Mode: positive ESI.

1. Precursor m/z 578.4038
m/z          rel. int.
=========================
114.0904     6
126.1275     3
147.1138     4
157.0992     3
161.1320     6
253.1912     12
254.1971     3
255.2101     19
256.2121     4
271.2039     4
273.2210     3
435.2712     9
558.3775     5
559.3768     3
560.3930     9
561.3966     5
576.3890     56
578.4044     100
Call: Mass differences fit H2O to 560.3930. C33H56NO7+; most likely C33H55NO7 as [M+H]+. No structure assigned. Retention time: 3.5 min.

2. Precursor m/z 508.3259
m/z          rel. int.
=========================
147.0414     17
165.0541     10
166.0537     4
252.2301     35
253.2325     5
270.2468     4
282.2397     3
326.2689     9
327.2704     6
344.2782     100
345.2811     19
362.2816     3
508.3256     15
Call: Ion formula probably C28H46NO7+. Retention time: 4.1 min.

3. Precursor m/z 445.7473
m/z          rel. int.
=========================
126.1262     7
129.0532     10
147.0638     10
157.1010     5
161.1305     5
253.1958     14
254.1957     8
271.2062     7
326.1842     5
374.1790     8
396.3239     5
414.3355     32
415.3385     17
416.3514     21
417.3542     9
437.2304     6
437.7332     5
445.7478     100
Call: Small ions: 157.1010 C12H13+. Retention time: 3.5 min.

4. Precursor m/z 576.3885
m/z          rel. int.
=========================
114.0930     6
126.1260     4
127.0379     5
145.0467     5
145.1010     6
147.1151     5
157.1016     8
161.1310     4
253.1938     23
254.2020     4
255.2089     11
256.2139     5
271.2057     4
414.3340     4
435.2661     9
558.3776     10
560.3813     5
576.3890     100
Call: Mass differences fit H2O to 558.3776, C6H10O5 to 414.3340. Peaks explained: 558.3776 C33H52NO6+, 255.2089 C19H27+, 253.1938 C19H25+. Tentatively 3beta-{O-glucopyranosyloxy}-22alphaN-spirosol-5-ene, CC1CCC2(NC1)OC1CC3C4CC=C5CC(OC6OC(CO)C(O)C(O)C6O)CCC5(C)C4CCC3(C)C1C2C or a related isomer (C33H53NO7, [M+H]+). Likely class: Steroids and steroid derivatives. Retention time: 3.6 min.
Possible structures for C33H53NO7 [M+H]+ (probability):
- 3beta-{O-glucopyranosyloxy}-22alphaN-spirosol-5-ene, CC1CCC2(NC1)OC1CC3C4CC=C5CC(OC6OC(CO)C(O)C(O)C6O)CCC5(C)C4CCC3(C)C1C2C (56%)
- CC1CC(O)C2C(C)C3C(CC4C5CC=C6CC(OC7OC(CO)C(O)C(O)C7O)CCC6(C)C5CCC43C)N2C1 (4%)
- other (40%)

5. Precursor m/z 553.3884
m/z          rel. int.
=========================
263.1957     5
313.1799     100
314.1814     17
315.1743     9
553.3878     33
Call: C30H58NaO5S+; most likely C30H58O5S as [M+Na]+. No structure assigned. Retention time: 9.3 min.
Possible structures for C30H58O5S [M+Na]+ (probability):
- Didodecyl 3,3'-sulphinylbispropionate, CCCCCCCCCCCCOC(=O)CC[S+]([O-])CCC(=O)OCCCCCCCCCCCC (37%)
- other (63%)

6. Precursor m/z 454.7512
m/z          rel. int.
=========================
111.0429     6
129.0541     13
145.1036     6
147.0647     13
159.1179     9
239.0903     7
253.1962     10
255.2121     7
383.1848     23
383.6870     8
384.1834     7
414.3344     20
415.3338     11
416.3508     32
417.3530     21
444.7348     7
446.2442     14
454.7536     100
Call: Small ions: 159.1179 C12H15+. Retention time: 3.5 min.

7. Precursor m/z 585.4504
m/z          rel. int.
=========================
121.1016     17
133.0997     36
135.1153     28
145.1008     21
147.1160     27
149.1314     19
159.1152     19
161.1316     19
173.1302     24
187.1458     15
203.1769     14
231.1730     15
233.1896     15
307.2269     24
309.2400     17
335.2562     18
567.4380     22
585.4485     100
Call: Mass differences fit H2O to 567.4380. The ion is C37H61O5+. Likely class: Glycerolipids. Retention time: 8.5 min.

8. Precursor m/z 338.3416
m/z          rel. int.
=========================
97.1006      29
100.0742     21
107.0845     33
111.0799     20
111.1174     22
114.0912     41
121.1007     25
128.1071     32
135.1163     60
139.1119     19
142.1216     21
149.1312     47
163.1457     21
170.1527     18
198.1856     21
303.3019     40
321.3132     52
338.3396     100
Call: Fragment formulas: 321.3132 C22H41O+, 303.3019 C22H39+, 149.1312 C11H17+, 135.1163 C10H15+, 114.0912 C6H12NO+, 107.0845 C8H11+. Tentatively the lipid FA 22:1 amide (C22H43NO, [M+H]+). Retention time: 8.6 min.

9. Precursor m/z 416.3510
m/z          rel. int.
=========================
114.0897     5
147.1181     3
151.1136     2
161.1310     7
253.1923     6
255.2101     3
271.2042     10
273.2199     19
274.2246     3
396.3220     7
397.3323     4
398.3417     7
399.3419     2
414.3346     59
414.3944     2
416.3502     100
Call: Mass differences fit H2O to 398.3417. Fragments: 398.3417 C27H44NO+, 273.2199 C19H29O+, 271.2042 C19H27O+, 255.2101 C19H27+, 161.1310 C12H17+, 147.1181 C11H15+. The ion is C27H46NO2+. Retention time: 3.5 min.

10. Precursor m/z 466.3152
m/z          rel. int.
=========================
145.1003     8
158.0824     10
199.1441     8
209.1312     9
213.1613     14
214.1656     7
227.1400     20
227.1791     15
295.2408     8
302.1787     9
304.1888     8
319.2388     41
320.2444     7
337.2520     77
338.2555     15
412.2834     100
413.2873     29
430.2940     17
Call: Mass differences fit 2 H2O to 430.2940, 3 H2O to 412.2834. Tentatively glycocholic acid, CC(CCC(=O)NCC(=O)O)C1CCC2C3C(O)CC4CC(O)CCC4(C)C3CC(O)C12C (C26H43NO6, [M+H]+). Likely class: Steroids and steroid derivatives. Retention time: 4.1 min.
Possible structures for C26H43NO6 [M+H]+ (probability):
- glycocholic acid, CC(CCC(=O)NCC(=O)O)C1CCC2C3C(O)CC4CC(O)CCC4(C)C3CC(O)C12C (70%)
- CC(CCC(=O)NCC(=O)O)C1CCC2C3(O)CCC4CC(O)CCC4(C)C3CC(O)C12C (6%)
- other (24%)

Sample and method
Source: Solanum umbelliferum
Mass spectrometer: maXis
Sample metadata: material: stem; method: maXis QTOF, C18, positive mode
Study: 3D Nightshade MaXis
Accession: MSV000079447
